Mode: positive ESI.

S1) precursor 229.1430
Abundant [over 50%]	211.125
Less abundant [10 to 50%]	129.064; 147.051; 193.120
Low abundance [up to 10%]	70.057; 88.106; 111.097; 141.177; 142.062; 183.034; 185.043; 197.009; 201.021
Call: Best ion formula, uncertain: C12H21O4+. A better scan would help confirm this. Much of the strong signal is not assigned to this ion. RT 270 s.

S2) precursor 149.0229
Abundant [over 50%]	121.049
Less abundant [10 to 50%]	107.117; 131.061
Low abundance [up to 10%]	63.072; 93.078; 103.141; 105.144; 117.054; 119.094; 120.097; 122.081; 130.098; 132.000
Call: Best ion formula, uncertain: C8H5O3+. A better scan would help confirm this. Much of the strong signal is not assigned to this ion. RT 268 s.

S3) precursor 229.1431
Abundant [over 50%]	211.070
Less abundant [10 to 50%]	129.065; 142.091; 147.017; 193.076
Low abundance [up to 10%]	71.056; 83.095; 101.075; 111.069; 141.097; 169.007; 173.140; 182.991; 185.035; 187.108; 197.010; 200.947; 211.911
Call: Best ion formula, uncertain: C12H21O4+. A better scan would help confirm this. Much of the strong signal is not assigned to this ion. RT 264 s.

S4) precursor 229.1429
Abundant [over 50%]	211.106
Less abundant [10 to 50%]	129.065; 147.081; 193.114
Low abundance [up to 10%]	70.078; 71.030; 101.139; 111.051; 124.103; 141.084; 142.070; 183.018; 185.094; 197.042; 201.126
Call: Best ion formula, uncertain: C12H21O4+. A better scan would help confirm this. Much of the strong signal is not assigned to this ion. RT 272 s.

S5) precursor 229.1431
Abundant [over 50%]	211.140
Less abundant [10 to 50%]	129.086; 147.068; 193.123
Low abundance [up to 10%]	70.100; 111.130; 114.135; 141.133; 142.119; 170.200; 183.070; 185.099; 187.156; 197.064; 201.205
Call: The ion is C12H21O4+. A better scan would help confirm this. Much of the strong signal is not assigned to this ion. RT 269 s.

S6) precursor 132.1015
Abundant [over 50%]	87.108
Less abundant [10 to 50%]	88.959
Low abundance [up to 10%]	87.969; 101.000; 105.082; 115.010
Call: Best ion formula, uncertain: C6H14NO2+. A better scan would help confirm this. Much of the strong signal is not assigned to this ion. RT 266 s.

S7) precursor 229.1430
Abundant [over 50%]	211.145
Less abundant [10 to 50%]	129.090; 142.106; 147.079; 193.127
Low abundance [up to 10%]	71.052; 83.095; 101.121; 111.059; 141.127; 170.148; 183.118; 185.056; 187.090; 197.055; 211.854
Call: Best ion formula, uncertain: C12H21O4+. A better scan would help confirm this. Much of the strong signal is not assigned to this ion. RT 268 s.

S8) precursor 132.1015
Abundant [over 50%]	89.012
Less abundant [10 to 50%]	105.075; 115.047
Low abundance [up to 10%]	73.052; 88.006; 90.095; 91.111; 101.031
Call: Best ion formula, uncertain: C6H14NO2+. A better scan would help confirm this. Much of the strong signal is not assigned to this ion. RT 265 s.

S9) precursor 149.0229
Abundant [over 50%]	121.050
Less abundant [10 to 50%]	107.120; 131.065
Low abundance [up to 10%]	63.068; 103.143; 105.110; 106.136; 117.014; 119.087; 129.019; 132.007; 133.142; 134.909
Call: Best ion formula, uncertain: C8H5O3+. A better scan would help confirm this. Much of the strong signal is not assigned to this ion. RT 264 s.

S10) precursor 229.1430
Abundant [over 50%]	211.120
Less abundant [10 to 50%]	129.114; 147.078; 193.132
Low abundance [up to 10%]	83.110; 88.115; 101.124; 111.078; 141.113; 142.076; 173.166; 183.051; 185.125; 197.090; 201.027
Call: Best ion formula, uncertain: C12H21O4+. A better scan would help confirm this. Much of the strong signal is not assigned to this ion. RT 274 s.

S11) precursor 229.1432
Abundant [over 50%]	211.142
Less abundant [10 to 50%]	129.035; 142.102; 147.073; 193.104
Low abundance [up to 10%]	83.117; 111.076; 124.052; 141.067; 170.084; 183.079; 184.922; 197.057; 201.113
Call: Best ion formula, uncertain: C12H21O4+. A better scan would help confirm this. Much of the strong signal is not assigned to this ion. RT 267 s.

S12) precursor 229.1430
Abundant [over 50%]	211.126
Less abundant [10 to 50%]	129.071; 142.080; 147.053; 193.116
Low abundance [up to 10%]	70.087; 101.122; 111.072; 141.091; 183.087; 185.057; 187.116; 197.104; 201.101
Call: Best ion formula, uncertain: C12H21O4+. A better scan would help confirm this. Much of the strong signal is not assigned to this ion. RT 273 s.

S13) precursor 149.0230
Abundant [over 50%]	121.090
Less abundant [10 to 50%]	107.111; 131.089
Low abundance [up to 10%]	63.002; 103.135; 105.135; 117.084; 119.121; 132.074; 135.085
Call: Best ion formula, uncertain: C8H5O3+. A better scan would help confirm this. Much of the strong signal is not assigned to this ion. RT 267 s.

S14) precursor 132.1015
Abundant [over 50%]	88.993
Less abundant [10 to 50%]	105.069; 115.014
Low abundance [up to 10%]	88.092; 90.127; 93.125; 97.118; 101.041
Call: Best ion formula, uncertain: C6H14NO2+. A better scan would help confirm this. Much of the strong signal is not assigned to this ion. RT 270 s.

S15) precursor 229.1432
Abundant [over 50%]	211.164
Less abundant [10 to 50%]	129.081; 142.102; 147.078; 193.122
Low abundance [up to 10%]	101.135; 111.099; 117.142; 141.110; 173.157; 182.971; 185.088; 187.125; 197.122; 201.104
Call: Best ion formula, uncertain: C12H21O4+. A better scan would help confirm this. Much of the strong signal is not assigned to this ion. RT 265 s.

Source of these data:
Instrument: LTQ Orbitrap Velos (Thermo Scientific)
Run type: pooled QC
Study: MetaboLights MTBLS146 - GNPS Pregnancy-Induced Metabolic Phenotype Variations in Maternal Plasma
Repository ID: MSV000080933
